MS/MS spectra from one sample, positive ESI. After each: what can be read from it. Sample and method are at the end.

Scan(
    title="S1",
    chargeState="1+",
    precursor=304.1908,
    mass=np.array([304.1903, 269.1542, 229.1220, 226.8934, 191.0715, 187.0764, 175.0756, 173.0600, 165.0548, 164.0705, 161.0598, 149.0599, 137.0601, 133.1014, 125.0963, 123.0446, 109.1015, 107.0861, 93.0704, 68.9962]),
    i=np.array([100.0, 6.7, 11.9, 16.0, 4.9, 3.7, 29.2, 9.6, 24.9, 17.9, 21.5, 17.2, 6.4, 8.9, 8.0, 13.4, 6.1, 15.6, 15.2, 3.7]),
    annotation=["precursor", "C18H21O2+ (H2O + NH3 lost)", "", "", "C11H11O3+ (C7H15N lost)", "C12H11O2+ (C6H15NO lost)", "C11H11O2+ (C7H15NO lost)", "C11H9O2+ (C7H17NO lost)", "C9H9O3+ (C9H17N lost)", "C9H10NO2+ (C9H16O lost)", "C10H9O2+ (C8H17NO lost)", "C9H9O2+ (C9H17NO lost)", "C8H9O2+ (C10H17NO lost)", "C10H13+ (C8H13NO3 lost)", "C8H13O+ (C10H13NO2 lost)", "C7H7O2+ (C11H19NO lost)", "C8H13+ (C10H13NO3 lost)", "C8H11+ (C10H15NO3 lost)", "C7H9+", ""]
)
Ion formula probably C18H26NO3+. (p = 0.73). Retention 192 s.

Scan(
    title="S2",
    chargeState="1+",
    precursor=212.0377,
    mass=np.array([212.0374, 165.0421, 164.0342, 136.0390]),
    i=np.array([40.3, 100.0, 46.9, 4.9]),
    annotation=["precursor", "C8H7NO3+•", "C8H6NO3+ (CH4S lost)", "C7H6NO2+ (C2H4OS lost)"]
)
Ion formula probably C9H10NO3S+. Another ion of the same compound would help confirm this. (p = 0.79). Retention 243 s.

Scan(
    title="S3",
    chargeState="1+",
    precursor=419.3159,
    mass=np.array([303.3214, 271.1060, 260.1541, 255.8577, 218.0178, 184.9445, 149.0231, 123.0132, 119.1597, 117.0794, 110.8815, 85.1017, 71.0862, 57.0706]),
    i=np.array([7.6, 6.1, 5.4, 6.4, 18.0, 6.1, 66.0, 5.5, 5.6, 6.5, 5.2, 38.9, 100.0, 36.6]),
    annotation=["", "", "", "", "", "", "C8H5O3+", "", "", "", "", "C6H13+", "C5H11+", "C4H9+"]
)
Ion C26H43O4+, likely [M+H]+ of C26H42O4; structure open. Class: Benzene and substituted derivatives. (p = 0.95). Retention 165 s.
Possible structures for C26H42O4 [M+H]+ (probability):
Diisononyl phthalate, CC(C)CCCCCCOC(=O)c1ccccc1C(=O)OCCCCCCC(C)C, p=30%
Bis(3,5,5-trimethylhexyl) phthalate, CC(CCOC(=O)c1ccccc1C(=O)OCCC(C)CC(C)(C)C)CC(C)(C)C, p=5%
bis(2,4-dimethylheptyl) benzene-1,2-dicarboxylate, CCCC(C)CC(C)COC(=O)c1ccccc1C(=O)OCC(C)CC(C)CCC, p=3%
something else, p=62%

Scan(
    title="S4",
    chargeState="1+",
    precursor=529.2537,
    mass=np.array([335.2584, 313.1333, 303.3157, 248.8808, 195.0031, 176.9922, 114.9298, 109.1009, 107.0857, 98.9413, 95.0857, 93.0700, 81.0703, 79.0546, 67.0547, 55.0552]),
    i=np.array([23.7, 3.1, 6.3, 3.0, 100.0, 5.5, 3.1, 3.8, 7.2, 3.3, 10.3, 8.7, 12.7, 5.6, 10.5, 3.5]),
    annotation=["C21H35O3+ (C3H8NaO6P lost)", "", "", "", "C3H9NaO6P+", "C3H7NaO5P+", "", "", "C8H11+", "", "C7H11+", "C7H9+", "C6H9+", "C6H7+", "C5H7+", ""]
)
Tentatively the lipid LPG 18:3 (C24H43O9P, [M+Na]+). (p = 0.61). Retention 575 s.

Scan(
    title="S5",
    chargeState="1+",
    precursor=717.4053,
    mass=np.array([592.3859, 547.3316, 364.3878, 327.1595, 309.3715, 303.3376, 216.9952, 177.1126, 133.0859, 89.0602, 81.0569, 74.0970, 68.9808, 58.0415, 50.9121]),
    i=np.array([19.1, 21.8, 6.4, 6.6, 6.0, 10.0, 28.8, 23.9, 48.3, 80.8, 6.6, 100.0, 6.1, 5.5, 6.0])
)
Small ions: 133.0859 C6H13O3+, 89.0602 C4H9O2+, 74.0970 C4H12N+. Formula: undetermined. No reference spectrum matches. Retention 241 s.

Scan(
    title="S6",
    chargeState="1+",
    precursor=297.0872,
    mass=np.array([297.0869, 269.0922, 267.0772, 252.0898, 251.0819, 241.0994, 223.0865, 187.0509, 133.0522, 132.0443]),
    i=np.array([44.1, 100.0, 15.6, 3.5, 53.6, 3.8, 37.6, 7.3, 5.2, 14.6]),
    annotation=["precursor", "C15H13N2O3+ (CO lost)", "C15H11N2O3+ (CH2O lost)", "", "C15H11N2O2+ (CH2O2 lost)", "", "C14H11N2O+ (C2H2O3 lost)", "C10H7N2O2+ (C6H6O2 lost)", "", "C8H6NO+ (C8H7NO3 lost)"]
)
Ion formula probably C16H13N2O4+. (p = 0.71). Retention 367 s.

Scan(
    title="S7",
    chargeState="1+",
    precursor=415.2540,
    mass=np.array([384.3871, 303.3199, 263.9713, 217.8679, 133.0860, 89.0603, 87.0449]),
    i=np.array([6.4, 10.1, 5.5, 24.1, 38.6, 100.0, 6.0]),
    annotation=["", "", "", "", "C6H13O3+ (piece *CCOCCOCCO)", "C4H9O2+ (piece *CCOCCO)", "C4H7O2+"]
)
Likely Nonaethylene glycol, OCCOCCOCCOCCOCCOCCOCCOCCOCCO (C18H38O10, [M+H]+). Class: Organooxygen compounds. (p = 0.88). Retention 183 s.
Possible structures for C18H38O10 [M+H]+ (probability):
Nonaethylene glycol, OCCOCCOCCOCCOCCOCCOCCOCCOCCO, p=88%
something else, p=12%

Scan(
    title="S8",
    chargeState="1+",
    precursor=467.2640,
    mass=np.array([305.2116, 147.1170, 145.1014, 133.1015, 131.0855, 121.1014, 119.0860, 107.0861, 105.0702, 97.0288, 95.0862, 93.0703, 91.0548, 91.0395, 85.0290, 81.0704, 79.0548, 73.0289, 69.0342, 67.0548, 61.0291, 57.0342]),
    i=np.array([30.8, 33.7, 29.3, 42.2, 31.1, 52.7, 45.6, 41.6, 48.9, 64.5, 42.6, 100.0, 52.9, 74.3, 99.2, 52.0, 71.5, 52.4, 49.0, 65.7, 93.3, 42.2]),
    annotation=["C19H29O3+ (C6H10O5 lost)", "C11H15+", "C11H13+", "C10H13+", "C10H11+", "C9H13+", "C9H11+", "C8H11+", "C8H9+", "C5H5O2+", "C7H11+", "C7H9+", "C7H7+", "C3H7O3+", "C4H5O2+", "C6H9+", "C6H7+", "C3H5O2+", "C4H5O+", "C5H7+", "C2H5O2+", "C3H5O+"]
)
Likely the lipid MGMG 16:4 (C25H40O9, [M+H-H2O]+). (p = 0.77). Retention 526 s.

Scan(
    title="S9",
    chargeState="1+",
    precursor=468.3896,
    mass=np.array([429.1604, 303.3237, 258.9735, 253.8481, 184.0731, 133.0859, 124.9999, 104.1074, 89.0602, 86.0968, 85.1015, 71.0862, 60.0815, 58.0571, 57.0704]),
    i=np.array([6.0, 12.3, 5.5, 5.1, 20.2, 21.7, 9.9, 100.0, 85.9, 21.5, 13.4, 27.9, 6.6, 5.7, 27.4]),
    annotation=["", "", "", "", "", "", "", "", "", "", "C6H13+", "C5H11+", "", "", "C4H9+"]
)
Ion formula probably C24H54NO7+. Class: Organooxygen compounds. This scan alone may not settle the call. (p = 0.89). Retention 574 s.

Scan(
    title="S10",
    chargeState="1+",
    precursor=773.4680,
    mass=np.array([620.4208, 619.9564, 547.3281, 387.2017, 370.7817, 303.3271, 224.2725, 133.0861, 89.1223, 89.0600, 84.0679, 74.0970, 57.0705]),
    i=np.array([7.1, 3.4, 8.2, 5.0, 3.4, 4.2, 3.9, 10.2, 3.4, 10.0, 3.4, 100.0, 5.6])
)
Small ions: 133.0861 C6H13O3+, 89.0600 C4H9O2+, 74.0970 C4H12N+, 57.0705 C4H9+. Formula: undetermined. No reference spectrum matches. Retention 241 s.

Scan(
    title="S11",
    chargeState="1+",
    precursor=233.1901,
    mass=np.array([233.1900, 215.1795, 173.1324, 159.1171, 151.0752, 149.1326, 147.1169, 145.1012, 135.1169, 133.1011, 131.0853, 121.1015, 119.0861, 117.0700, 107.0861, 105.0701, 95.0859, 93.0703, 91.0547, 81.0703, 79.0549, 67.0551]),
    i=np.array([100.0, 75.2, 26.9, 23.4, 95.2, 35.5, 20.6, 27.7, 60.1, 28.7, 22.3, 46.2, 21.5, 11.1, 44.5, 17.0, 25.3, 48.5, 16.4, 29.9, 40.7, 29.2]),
    annotation=["precursor", "C16H23+ (H2O lost)", "C13H17+ (C3H8O lost)", "C12H15+ (C4H10O lost)", "", "C11H17+ (C5H8O lost)", "C11H15+ (C5H10O lost)", "C11H13+ (C5H12O lost)", "C10H15+ (C6H10O lost)", "C10H13+ (C6H12O lost)", "C10H11+ (C6H14O lost)", "C9H13+ (C7H12O lost)", "C9H11+ (C7H14O lost)", "C9H9+ (C7H16O lost)", "C8H11+ (C8H14O lost)", "C8H9+ (C8H16O lost)", "C7H11+ (C9H14O lost)", "C7H9+ (C9H16O lost)", "C7H7+ (C9H18O lost)", "C6H9+ (C10H16O lost)", "C6H7+ (C10H18O lost)", "C5H7+ (C11H18O lost)"]
)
Ion formula C16H25O+; adduct and structure open. (p = 1.00). Retention 546 s.

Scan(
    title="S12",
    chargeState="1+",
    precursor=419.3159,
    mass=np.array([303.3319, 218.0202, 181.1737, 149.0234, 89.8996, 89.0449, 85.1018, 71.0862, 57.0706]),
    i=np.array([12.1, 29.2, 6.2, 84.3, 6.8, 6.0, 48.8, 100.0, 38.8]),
    annotation=["", "", "", "C8H5O3+", "", "", "C6H13+", "C5H11+", "C4H9+"]
)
Ion C26H43O4+, likely [M+H]+ of C26H42O4; structure open. Class: Benzene and substituted derivatives. (p = 0.96). Retention 326 s.
Possible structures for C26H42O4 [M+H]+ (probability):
Diisononyl phthalate, CC(C)CCCCCCOC(=O)c1ccccc1C(=O)OCCCCCCC(C)C, p=30%
Bis(3,5,5-trimethylhexyl) phthalate, CC(CCOC(=O)c1ccccc1C(=O)OCCC(C)CC(C)(C)C)CC(C)(C)C, p=5%
bis(2,4-dimethylheptyl) benzene-1,2-dicarboxylate, CCCC(C)CC(C)COC(=O)c1ccccc1C(=O)OCC(C)CC(C)CCC, p=3%
something else, p=62%

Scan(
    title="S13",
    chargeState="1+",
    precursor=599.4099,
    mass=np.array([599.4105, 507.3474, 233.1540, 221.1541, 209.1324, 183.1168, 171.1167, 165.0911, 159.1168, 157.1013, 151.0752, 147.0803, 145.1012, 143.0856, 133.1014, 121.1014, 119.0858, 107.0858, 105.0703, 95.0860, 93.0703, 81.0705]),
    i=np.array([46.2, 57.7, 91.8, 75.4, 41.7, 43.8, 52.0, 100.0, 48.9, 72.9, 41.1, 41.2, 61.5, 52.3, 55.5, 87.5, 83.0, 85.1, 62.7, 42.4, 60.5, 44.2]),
    annotation=["precursor", "C33H47O4+ (C7H8 lost)", "C15H21O2+", "C14H21O2+", "C16H17+", "C14H15+", "C13H15+", "C10H13O2+", "C12H15+", "C12H13+", "C9H11O2+", "C10H11O+", "C11H13+", "C11H11+", "C10H13+", "C9H13+", "C9H11+", "C8H11+", "C8H9+", "C7H11+", "C7H9+", "C6H9+"]
)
Ion formula probably C40H55O4+. (p = 0.79). Retention 548 s.

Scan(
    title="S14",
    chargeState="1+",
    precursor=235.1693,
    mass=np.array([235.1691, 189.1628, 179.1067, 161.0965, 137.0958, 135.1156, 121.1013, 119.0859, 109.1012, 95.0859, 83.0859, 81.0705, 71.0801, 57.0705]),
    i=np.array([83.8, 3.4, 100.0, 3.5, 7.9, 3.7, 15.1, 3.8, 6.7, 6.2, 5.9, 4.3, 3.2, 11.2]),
    annotation=["precursor", "", "C11H15O2+ (piece *c1cc(C=O)cc(C(C)(C)C)c1O)", "", "C9H13O+ (C6H10O lost)", "", "C9H13+ (C6H10O2 lost)", "", "C8H13+ (C7H10O2 lost)", "C7H11+ (C8H12O2 lost)", "C6H11+ (C9H12O2 lost)", "C6H9+ (C9H14O2 lost)", "", "C4H9+ (piece *C(C)(C)C)"]
)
Likely 3,5-Ditert-butyl-4-hydroxybenzaldehyde, CC(C)(C)c1cc(C=O)cc(C(C)(C)C)c1O (C15H22O2, [M+H]+). (p = 0.81). Retention 570 s.
Possible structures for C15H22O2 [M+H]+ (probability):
3,5-Ditert-butyl-4-hydroxybenzaldehyde, CC(C)(C)c1cc(C=O)cc(C(C)(C)C)c1O, p=81%
3,5-Di-tert-butylsalicylaldehyde, CC(C)(C)c1cc(C=O)c(O)c(C(C)(C)C)c1, p=6%
something else, p=13%

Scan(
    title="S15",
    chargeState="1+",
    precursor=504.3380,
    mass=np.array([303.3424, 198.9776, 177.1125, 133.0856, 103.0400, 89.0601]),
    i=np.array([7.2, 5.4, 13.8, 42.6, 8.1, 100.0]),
    annotation=["", "", "C8H17O4+", "C6H13O3+", "C4H7O3+", "C4H9O2+"]
)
[M+NH4]+ of C22H46O11; best candidate, uncertain: CCOCCOCCOCCOCCOCCOCCOCCOCCOCCOCCO. (p = 0.61). Retention 214 s.
Possible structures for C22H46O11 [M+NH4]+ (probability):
CCOCCOCCOCCOCCOCCOCCOCCOCCOCCOCCO, p=61%
OCCOCCOCCOCCOCCCCOCCOCCOCCOCCOCCO, p=3%
something else, p=36%

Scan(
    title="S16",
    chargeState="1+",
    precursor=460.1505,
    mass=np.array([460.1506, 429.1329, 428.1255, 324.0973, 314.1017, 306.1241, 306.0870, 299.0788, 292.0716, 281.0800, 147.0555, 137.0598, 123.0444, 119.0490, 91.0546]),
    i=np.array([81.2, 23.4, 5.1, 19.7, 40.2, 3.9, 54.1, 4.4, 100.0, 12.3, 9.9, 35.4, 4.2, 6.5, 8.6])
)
Small ions: 147.0555 C8H7N2O+, 91.0546 C7H7+. Formula: undetermined. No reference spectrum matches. Retention 270 s.

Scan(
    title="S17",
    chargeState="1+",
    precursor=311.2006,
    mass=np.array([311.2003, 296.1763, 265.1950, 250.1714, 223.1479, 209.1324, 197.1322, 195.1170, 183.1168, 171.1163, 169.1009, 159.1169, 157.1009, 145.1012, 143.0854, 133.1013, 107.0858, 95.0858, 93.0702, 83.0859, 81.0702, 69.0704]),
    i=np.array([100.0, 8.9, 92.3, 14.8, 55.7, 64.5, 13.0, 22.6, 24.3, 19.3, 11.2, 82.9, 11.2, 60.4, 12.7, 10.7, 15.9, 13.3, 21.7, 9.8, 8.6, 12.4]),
    annotation=["precursor", "", "", "", "C17H19+ (C4H8O2 lost)", "C16H17+ (C5H10O2 lost)", "C15H17+ (C6H10O2 lost)", "C15H15+ (C6H12O2 lost)", "C14H15+ (C7H12O2 lost)", "", "C13H13+ (C8H14O2 lost)", "C12H15+ (C9H12O2 lost)", "C12H13+ (C9H14O2 lost)", "C11H13+ (C10H14O2 lost)", "C11H11+ (C10H16O2 lost)", "C10H13+ (C11H14O2 lost)", "C8H11+", "C7H11+", "C7H9+", "C6H11+", "C6H9+", "C5H9+"]
)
Ion formula C21H27O2+; adduct and structure open. (p = 0.99). Retention 552 s.

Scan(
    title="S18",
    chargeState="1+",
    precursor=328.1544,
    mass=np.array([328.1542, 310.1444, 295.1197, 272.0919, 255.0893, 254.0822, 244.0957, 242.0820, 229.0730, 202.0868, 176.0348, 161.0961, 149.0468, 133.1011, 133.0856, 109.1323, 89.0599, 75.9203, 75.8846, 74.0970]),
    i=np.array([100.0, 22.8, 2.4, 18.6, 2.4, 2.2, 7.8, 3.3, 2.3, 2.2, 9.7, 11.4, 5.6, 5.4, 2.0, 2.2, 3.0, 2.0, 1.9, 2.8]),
    annotation=["precursor", "C19H20NO3+ (H2O lost)", "", "C15H14NO4+ (C4H8 lost)", "C15H13NO3+•", "C15H12NO3+ (C4H10O lost)", "", "C14H12NO3+ (C5H10O lost)", "", "C12H12NO2+ (C7H10O2 lost)", "C9H6NO3+ (C10H16O lost)", "C11H13O+ (C8H9NO3 lost)", "C8H7NO2+•", "C10H13+ (C9H9NO4 lost)", "", "", "", "", "", "C4H12N+"]
)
Ion C19H22NO4+, likely [M+H]+ of C19H21NO4; structure open. (p = 0.76). Retention 217 s.

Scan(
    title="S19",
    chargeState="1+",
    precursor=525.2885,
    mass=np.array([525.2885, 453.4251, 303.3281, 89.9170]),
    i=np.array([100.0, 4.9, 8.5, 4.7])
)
Ion formula C22H46NaO12+; adduct and structure open. Another ion of the same compound would help confirm this. Retention 211 s.

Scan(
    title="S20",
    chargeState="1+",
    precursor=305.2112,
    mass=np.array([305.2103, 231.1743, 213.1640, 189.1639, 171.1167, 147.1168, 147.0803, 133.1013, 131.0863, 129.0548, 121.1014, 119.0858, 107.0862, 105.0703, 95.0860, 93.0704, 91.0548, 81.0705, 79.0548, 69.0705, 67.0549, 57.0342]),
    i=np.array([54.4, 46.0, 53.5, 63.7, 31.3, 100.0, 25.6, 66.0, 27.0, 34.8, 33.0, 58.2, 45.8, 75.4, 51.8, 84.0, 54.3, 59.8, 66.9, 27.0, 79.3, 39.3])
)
Small ions: 133.1013 C10H13+, 131.0863 C10H11+, 129.0548 C6H9O3+, 121.1014 C9H13+, 119.0858 C9H11+, 107.0862 C8H11+, 105.0703 C8H9+, 95.0860 C7H11+, 93.0704 C7H9+, 91.0548 C7H7+, 81.0705 C6H9+, 79.0548 C6H7+, 69.0705 C5H9+, 67.0549 C5H7+. Formula: undetermined. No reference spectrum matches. Retention 525 s.

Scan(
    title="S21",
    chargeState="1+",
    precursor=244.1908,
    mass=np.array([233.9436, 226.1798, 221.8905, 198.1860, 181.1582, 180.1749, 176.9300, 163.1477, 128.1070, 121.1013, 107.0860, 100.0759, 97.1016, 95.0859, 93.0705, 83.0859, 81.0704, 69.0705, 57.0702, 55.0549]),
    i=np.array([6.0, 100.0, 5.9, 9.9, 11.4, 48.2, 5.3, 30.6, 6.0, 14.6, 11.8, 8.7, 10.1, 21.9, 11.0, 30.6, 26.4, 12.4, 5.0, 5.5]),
    annotation=["", "", "", "C12H24NO+ (CH2O2 lost)", "", "C12H22N+ (CH2O2 + H2O lost)", "", "", "C7H14NO+ (C6H12O2 lost)", "C9H13+ (C4H13NO3 lost)", "C8H11+ (C5H15NO3 lost)", "C5H10NO+ (C8H16O2 lost)", "C7H13+ (C6H13NO3 lost)", "C7H11+ (C6H15NO3 lost)", "C7H9+ (C6H17NO3 lost)", "C6H11+ (C7H15NO3 lost)", "C6H9+ (C7H17NO3 lost)", "C5H9+ (C8H17NO3 lost)", "C4H9+ (C9H17NO3 lost)", "C4H7+ (C9H19NO3 lost)"]
)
Ion C13H26NO3+, likely [M+H]+ of C13H25NO3; structure open. Class: Fatty Acyls. (p = 0.96). Retention 405 s.
Possible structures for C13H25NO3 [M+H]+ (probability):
13-amino-13-oxotridecanoic acid, NC(=O)CCCCCCCCCCCC(=O)O (in silico), p=21%
something else, p=79%

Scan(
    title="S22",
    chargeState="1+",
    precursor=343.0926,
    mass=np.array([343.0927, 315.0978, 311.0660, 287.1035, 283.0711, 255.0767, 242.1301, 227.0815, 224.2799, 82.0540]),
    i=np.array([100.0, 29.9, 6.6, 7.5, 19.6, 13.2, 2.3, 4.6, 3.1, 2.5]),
    annotation=["precursor", "C16H15N2O5+ (CO lost)", "", "C15H15N2O4+ (C2O2 lost)", "", "C14H11N2O3+ (C3H4O3 lost)", "", "C13H11N2O2+ (C4H4O4 lost)", "", ""]
)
Ion formula probably C17H15N2O6+. (p = 0.79). Retention 276 s.
Possible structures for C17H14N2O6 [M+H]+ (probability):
COC(=O)c1cc(=O)c2cc3c(=O)cc(C(=O)OC)[nH]c3c(C)c2[nH]1, p=5%
COC(=O)c1ccc(OC)c2nc3c(C=O)c(O)cc(OC)c3nc12, p=4%
CC(=O)OCc1cc(O)c2oc(-c3ccc(O)c(NC=O)c3)nc2c1 (in silico), p=3%
something else, p=88%

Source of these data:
Source: Ulva
Acquired on: Q Exactive HF
Study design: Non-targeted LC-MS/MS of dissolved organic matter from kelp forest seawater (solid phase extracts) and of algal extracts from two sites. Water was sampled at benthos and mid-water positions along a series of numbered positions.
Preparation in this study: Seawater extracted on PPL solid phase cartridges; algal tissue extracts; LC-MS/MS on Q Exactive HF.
Setting: kelp forest site 2
Material: algal tissue extract
Data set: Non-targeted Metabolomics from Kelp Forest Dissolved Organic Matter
